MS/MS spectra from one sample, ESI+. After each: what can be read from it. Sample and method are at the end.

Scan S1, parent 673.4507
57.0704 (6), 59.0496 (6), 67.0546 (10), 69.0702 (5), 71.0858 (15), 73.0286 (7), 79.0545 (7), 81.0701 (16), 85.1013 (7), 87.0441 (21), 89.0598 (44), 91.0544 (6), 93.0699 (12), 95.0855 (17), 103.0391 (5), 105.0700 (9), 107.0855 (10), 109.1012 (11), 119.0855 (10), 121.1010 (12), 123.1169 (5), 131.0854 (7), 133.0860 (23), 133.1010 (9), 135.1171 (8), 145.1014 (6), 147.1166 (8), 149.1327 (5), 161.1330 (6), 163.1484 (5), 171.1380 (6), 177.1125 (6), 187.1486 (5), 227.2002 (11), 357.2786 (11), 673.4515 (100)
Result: Ranked ion formulas (unconfirmed): C36H65O11+ (100% of fragment height). Top candidate: [M+H]+ of C36H64O11. If C36H65O11+: assigned ions: 357.2786 C24H37O2+, 227.2002 C14H27O2+, 187.1486 C14H19+, 177.1125 C8H17O4+, 171.1380 C10H19O2+, 163.1484 C12H19+, 161.1330 C12H17+, 149.1327 C11H17+, 147.1166 C11H15+, 145.1014 C11H13+, 135.1171 C10H15+, 131.0854 C10H11+, 123.1169 C9H15+, 121.1010 C9H13+, 119.0855 C9H11+, 109.1012 C8H13+, 107.0855 C8H11+, 105.0700 C8H9+, 103.0391 C4H7O3+, 95.0855 C7H11+, 93.0699 C7H9+, 91.0544 C7H7+, 89.0598 C4H9O2+, 87.0441 C4H7O2+, 85.1013 C6H13+, 81.0701 C6H9+, 79.0545 C6H7+, 73.0286 C3H5O2+, 71.0858 C5H11+, 69.0702 C5H9+, 67.0546 C5H7+, 59.0496 C3H7O+, 57.0704 C4H9+. It comes off at 442 s.

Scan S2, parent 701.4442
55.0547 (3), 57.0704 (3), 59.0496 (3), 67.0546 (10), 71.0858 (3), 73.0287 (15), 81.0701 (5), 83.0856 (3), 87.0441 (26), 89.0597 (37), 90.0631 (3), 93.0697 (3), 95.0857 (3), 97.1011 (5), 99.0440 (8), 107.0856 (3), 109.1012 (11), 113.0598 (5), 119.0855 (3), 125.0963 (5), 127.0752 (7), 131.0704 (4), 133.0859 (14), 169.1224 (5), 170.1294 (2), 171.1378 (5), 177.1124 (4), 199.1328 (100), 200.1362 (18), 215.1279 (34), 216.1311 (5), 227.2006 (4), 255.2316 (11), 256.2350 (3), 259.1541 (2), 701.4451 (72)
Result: Tentative composition C35H66NaO12+. This ion alone may not settle the call. (p = 0.62). It comes off at 442 s.
Peaks:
m/z 67.0546 C5H7+
m/z 73.0287 C3H5O2+
m/z 81.0701 C6H9+
m/z 87.0441 C4H7O2+
m/z 89.0597 C4H9O2+
m/z 97.1011 C7H13+
m/z 99.0440 C5H7O2+
m/z 109.1012 C8H13+
m/z 113.0598 C6H9O2+
m/z 125.0963 C8H13O+
m/z 127.0752 C7H11O2+
m/z 131.0704 C6H11O3+
m/z 169.1224 C10H17O2+
m/z 171.1378 C10H19O2+
m/z 199.1328 C11H19O3+
m/z 215.1279 C11H19O4+
m/z 227.2006 C14H27O2+
m/z 255.2316 C16H31O2+
m/z 701.4451 C35H66NaO12+ (precursor)

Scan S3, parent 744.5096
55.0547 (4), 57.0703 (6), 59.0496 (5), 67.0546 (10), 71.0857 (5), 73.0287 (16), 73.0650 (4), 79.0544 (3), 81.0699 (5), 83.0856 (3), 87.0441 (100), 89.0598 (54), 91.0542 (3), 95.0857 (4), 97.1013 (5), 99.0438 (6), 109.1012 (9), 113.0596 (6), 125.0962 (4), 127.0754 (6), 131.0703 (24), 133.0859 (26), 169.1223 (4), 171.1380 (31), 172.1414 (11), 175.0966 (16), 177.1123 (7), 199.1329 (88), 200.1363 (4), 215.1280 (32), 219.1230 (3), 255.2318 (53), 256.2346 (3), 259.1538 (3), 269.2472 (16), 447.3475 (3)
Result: Ion C36H74NO14+, likely [M+NH4]+ of C36H70O14; structure open. (p = 0.81). It comes off at 442 s.
Peaks:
m/z 57.0703 C4H9+
m/z 59.0496 C3H7O+
m/z 67.0546 C5H7+
m/z 71.0857 C5H11+
m/z 73.0287 C3H5O2+
m/z 81.0699 C6H9+
m/z 87.0441 C4H7O2+
m/z 89.0598 C4H9O2+
m/z 97.1013 C7H13+
m/z 99.0438 C5H7O2+
m/z 109.1012 C8H13+
m/z 113.0596 C6H9O2+
m/z 125.0962 C8H13O+
m/z 127.0754 C7H11O2+
m/z 131.0703 C6H11O3+
m/z 169.1223 C10H17O2+
m/z 171.1380 C10H19O2+
m/z 175.0966 C8H15O4+
m/z 177.1123 C8H17O4+
m/z 199.1329 C11H19O3+
m/z 215.1280 C11H19O4+
m/z 255.2318 C16H31O2+
m/z 269.2472 C17H33O2+

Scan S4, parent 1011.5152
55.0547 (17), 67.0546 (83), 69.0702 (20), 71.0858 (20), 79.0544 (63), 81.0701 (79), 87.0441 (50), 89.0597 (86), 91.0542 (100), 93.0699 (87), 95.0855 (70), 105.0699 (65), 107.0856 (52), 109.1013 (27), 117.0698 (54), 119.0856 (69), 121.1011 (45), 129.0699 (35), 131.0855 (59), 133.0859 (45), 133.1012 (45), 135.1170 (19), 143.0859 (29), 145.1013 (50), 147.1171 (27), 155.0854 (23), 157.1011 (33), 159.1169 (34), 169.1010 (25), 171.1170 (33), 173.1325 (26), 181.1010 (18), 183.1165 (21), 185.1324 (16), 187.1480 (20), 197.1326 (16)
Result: Ion C49H80NaO20+, likely [M+Na]+ of C49H80O20; structure open. This ion alone may not settle the call. (p = 0.70). It comes off at 442 s.
Peaks:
m/z 55.0547 C4H7+
m/z 67.0546 C5H7+
m/z 69.0702 C5H9+
m/z 71.0858 C5H11+
m/z 79.0544 C6H7+
m/z 81.0701 C6H9+
m/z 87.0441 C4H7O2+
m/z 89.0597 C4H9O2+
m/z 91.0542 C7H7+
m/z 93.0699 C7H9+
m/z 95.0855 C7H11+
m/z 105.0699 C8H9+
m/z 107.0856 C8H11+
m/z 109.1013 C8H13+
m/z 117.0698 C9H9+
m/z 119.0856 C9H11+
m/z 121.1011 C9H13+
m/z 129.0699 C10H9+
m/z 131.0855 C10H11+
m/z 135.1170 C10H15+
m/z 143.0859 C11H11+
m/z 145.1013 C11H13+
m/z 147.1171 C11H15+
m/z 155.0854 C12H11+
m/z 157.1011 C12H13+
m/z 159.1169 C12H15+
m/z 169.1010 C13H13+
m/z 171.1170 C13H15+
m/z 173.1325 C13H17+
m/z 181.1010 C14H13+
m/z 183.1165 C14H15+
m/z 185.1324 C14H17+
m/z 187.1480 C14H19+
m/z 197.1326 C15H17+

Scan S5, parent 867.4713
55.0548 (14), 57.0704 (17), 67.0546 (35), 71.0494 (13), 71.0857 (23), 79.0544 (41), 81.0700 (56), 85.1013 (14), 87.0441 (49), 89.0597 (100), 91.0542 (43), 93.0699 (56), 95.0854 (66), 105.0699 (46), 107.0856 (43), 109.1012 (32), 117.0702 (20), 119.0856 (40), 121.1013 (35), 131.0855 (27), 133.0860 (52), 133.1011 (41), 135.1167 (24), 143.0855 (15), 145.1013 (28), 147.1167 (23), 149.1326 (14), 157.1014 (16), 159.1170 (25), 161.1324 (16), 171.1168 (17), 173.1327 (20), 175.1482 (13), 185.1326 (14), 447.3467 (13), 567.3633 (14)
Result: Tentative composition C43H72NaO16+. This ion alone may not settle the call. (p = 0.74). It comes off at 442 s.
Peaks:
m/z 55.0548 C4H7+
m/z 57.0704 C4H9+
m/z 67.0546 C5H7+
m/z 71.0494 C4H7O+
m/z 71.0857 C5H11+
m/z 79.0544 C6H7+
m/z 81.0700 C6H9+
m/z 85.1013 C6H13+
m/z 87.0441 C4H7O2+
m/z 89.0597 C4H9O2+
m/z 91.0542 C7H7+
m/z 93.0699 C7H9+
m/z 95.0854 C7H11+
m/z 105.0699 C8H9+
m/z 107.0856 C8H11+
m/z 109.1012 C8H13+
m/z 117.0702 C9H9+
m/z 119.0856 C9H11+
m/z 121.1013 C9H13+
m/z 131.0855 C10H11+
m/z 135.1167 C10H15+
m/z 143.0855 C11H11+
m/z 145.1013 C11H13+
m/z 147.1167 C11H15+
m/z 149.1326 C11H17+
m/z 157.1014 C12H13+
m/z 159.1170 C12H15+
m/z 161.1324 C12H17+
m/z 171.1168 C13H15+
m/z 173.1327 C13H17+
m/z 175.1482 C13H19+
m/z 185.1326 C14H17+
m/z 567.3633 C33H52NaO6+

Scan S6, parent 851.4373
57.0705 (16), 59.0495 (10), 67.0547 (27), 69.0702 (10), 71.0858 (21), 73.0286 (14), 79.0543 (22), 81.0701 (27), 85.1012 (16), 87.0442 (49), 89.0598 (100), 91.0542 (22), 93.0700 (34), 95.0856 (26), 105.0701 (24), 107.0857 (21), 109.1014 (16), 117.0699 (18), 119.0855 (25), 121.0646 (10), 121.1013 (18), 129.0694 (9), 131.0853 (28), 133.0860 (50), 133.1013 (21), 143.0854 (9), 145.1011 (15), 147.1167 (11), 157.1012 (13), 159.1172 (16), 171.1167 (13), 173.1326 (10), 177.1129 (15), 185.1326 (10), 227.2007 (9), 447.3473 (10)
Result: Low-mass fragments fit 173.1326 C13H17+, 171.1167 C13H15+, 159.1172 C12H15+, 157.1012 C12H13+, 147.1167 C11H15+, 145.1011 C11H13+, 143.0854 C11H11+, 131.0853 C10H11+, 129.0694 C10H9+, 121.1013 C9H13+, 119.0855 C9H11+, 117.0699 C9H9+, 109.1014 C8H13+, 107.0857 C8H11+, 105.0701 C8H9+, 95.0856 C7H11+, 93.0700 C7H9+, 91.0542 C7H7+, 89.0598 C4H9O2+, 87.0442 C4H7O2+, 85.1012 C6H13+, 81.0701 C6H9+, 79.0543 C6H7+, 73.0286 C3H5O2+, 71.0858 C5H11+, 69.0702 C5H9+, 67.0547 C5H7+, 59.0495 C3H7O+, 57.0705 C4H9+. Often a marker: 91.0542 (benzyl or tropylium), 89.0598 (polyethylene glycol unit); isomers are possible. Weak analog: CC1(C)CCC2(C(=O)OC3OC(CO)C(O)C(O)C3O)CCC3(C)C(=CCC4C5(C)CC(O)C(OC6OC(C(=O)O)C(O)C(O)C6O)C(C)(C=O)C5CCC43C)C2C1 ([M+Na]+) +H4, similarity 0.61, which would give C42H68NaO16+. It comes off at 443 s.

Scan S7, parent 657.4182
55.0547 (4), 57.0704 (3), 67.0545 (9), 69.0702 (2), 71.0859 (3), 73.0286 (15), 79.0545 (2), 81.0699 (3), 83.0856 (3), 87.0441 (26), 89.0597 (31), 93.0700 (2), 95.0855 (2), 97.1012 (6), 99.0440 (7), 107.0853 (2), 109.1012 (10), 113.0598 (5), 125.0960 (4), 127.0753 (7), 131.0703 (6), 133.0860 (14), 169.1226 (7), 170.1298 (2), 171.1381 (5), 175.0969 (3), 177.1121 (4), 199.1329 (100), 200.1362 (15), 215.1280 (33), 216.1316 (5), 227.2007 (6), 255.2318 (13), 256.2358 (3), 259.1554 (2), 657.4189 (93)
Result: Tentative composition C33H62NaO11+. This ion alone may not settle the call. (p = 0.55). It comes off at 444 s.
Peaks:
m/z 67.0545 C5H7+
m/z 73.0286 C3H5O2+
m/z 87.0441 C4H7O2+
m/z 89.0597 C4H9O2+
m/z 97.1012 C7H13+
m/z 99.0440 C5H7O2+
m/z 109.1012 C8H13+
m/z 113.0598 C6H9O2+
m/z 127.0753 C7H11O2+
m/z 131.0703 C6H11O3+
m/z 169.1226 C10H17O2+
m/z 171.1381 C10H19O2+
m/z 199.1329 C11H19O3+
m/z 215.1280 C11H19O4+
m/z 227.2007 C14H27O2+
m/z 255.2318 C16H31O2+
m/z 657.4189 C33H62NaO11+ (precursor)

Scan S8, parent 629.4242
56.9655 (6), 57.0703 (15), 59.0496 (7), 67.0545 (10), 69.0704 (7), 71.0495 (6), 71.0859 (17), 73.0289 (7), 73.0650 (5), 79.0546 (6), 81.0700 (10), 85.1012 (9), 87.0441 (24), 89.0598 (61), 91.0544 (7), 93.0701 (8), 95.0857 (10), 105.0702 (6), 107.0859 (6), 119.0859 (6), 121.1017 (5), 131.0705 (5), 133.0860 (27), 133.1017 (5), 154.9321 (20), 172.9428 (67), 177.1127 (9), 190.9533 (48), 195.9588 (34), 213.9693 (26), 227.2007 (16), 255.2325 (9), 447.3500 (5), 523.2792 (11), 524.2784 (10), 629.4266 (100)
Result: Tentative composition C32H62NaO10+. This ion alone may not settle the call. (p = 0.72). It comes off at 444 s.
Peaks:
m/z 57.0703 C4H9+
m/z 59.0496 C3H7O+
m/z 67.0545 C5H7+
m/z 69.0704 C5H9+
m/z 71.0495 C4H7O+
m/z 71.0859 C5H11+
m/z 73.0289 C3H5O2+
m/z 73.0650 C4H9O+
m/z 79.0546 C6H7+
m/z 81.0700 C6H9+
m/z 85.1012 C6H13+
m/z 87.0441 C4H7O2+
m/z 89.0598 C4H9O2+
m/z 91.0544 C7H7+
m/z 93.0701 C7H9+
m/z 95.0857 C7H11+
m/z 105.0702 C8H9+
m/z 107.0859 C8H11+
m/z 119.0859 C9H11+
m/z 121.1017 C9H13+
m/z 131.0705 C6H11O3+
m/z 177.1127 C8H17O4+
m/z 227.2007 C14H27O2+
m/z 255.2325 C16H31O2+
m/z 629.4266 C32H62NaO10+ (precursor)

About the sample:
Organism: Homo sapiens
Instrument: Q Exactive
Study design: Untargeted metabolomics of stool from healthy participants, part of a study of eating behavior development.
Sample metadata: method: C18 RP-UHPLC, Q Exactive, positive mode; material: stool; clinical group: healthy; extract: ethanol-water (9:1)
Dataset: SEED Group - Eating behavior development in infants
